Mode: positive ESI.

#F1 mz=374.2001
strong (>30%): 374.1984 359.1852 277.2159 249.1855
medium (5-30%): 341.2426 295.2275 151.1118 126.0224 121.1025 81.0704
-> Tentative composition C18H32NO5S+. This scan alone may not settle the call. Estimated probability 0.78. It comes off at 5.0 min.
Peaks:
81.0704 = C6H9+
121.1025 = C9H13+
126.0224 = C2H8NO3S+
151.1118 = C10H15O+
277.2159 = C18H29O2+
295.2275 = C18H31O3+
374.1984 = precursor

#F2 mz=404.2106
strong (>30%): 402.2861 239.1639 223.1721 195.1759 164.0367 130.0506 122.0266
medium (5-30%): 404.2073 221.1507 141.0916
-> Tentative composition C19H34NO6S+. This scan alone may not settle the call. Estimated probability 0.80. It comes off at 5.0 min.
Peaks:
122.0266 = C3H8NO2S+
130.0506 = C5H8NO3+
141.0916 = C8H13O2+
164.0367 = C5H10NO3S+
195.1759 = C13H23O+
239.1639 = C14H23O3+
404.2073 = precursor

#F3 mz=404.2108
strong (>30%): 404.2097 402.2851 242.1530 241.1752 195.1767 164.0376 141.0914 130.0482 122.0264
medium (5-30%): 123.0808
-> Tentative composition C19H34NO6S+. Estimated probability 0.58. It comes off at 5.0 min.
Peaks:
122.0264 = C3H8NO2S+
123.0808 = C8H11O+
130.0482 = C5H8NO3+
141.0914 = C8H13O2+
164.0376 = C5H10NO3S+
242.1530 = C16H20NO+
404.2097 = precursor

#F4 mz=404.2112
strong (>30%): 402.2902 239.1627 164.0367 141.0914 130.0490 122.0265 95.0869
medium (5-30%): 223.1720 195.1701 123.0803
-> Tentative composition C19H34NO6S+. This scan alone may not settle the call. Estimated probability 0.80. It comes off at 5.0 min.
Peaks:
95.0869 = C7H11+
122.0265 = C3H8NO2S+
123.0803 = C8H11O+
130.0490 = C5H8NO3+
141.0914 = C8H13O2+
164.0367 = C5H10NO3S+
239.1627 = C14H23O3+

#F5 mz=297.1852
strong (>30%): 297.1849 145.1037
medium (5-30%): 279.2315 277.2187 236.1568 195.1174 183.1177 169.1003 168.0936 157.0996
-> Ion formula C20H25O2+; adduct and structure open. This scan alone may not settle the call. It comes off at 5.0 min.

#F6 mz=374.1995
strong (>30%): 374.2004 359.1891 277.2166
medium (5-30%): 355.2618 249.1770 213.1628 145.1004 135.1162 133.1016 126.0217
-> Tentative composition C18H32NO5S+. This scan alone may not settle the call. Estimated probability 0.79. It comes off at 5.0 min.
Peaks:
126.0217 = C2H8NO3S+
133.1016 = C10H13+
135.1162 = C10H15+
145.1004 = C11H13+
213.1628 = C16H21+
277.2166 = C18H29O2+
374.2004 = precursor

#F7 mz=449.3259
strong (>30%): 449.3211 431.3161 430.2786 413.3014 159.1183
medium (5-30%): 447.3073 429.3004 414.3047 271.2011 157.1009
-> Ion formula C27H45O5+; adduct and structure open. It comes off at 5.0 min.

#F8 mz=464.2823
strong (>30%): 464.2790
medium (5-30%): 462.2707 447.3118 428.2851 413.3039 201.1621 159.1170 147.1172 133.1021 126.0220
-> Tentative composition C26H42NO4S+. This scan alone may not settle the call. Estimated probability 0.79. It comes off at 5.0 min.
Peaks:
126.0220 = C2H8NO3S+
133.1021 = C10H13+
147.1172 = C11H15+
159.1170 = C12H15+
201.1621 = C15H21+
464.2790 = precursor

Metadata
Source: Mus musculus
Instrument: maXis
Preparation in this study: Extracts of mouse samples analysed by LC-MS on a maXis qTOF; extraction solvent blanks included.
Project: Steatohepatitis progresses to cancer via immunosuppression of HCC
Keywords: HCC, NAFLD, NASH
